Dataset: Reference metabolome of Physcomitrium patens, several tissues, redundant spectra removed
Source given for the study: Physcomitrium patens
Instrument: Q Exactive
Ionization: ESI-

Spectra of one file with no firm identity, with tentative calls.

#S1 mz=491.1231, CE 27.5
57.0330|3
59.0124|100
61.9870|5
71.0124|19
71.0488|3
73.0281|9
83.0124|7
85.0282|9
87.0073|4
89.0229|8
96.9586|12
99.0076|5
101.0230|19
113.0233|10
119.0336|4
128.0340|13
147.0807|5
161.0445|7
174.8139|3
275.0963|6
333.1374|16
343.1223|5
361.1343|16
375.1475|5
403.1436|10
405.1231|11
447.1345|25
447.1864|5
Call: Neutral losses: CO2 to 447.1345, C3H2O3 to 405.1231.

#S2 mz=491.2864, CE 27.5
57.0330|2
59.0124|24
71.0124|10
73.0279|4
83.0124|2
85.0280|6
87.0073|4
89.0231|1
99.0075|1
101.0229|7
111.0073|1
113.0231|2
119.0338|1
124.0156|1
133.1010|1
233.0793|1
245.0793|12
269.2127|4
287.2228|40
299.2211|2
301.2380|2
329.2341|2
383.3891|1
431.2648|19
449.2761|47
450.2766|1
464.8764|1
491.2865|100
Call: Ion formula probably C24H43O10-. The call may need more than this one scan. (p = 0.54).
Peak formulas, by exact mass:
- 269.2127 C16H29O3-
- 287.2228 C16H31O4-
- 329.2341 C18H33O5- loss of C6H10O5
- 431.2648 C22H39O8- loss of C2H4O2
- 449.2761 C22H41O9- loss of C2H2O
- 491.2865 precursor

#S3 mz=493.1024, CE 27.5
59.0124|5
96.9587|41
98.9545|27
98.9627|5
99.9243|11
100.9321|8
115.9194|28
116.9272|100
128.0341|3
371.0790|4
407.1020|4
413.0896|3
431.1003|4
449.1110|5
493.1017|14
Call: Reads as inorganic or metal-containing ion. (p = 0.80)
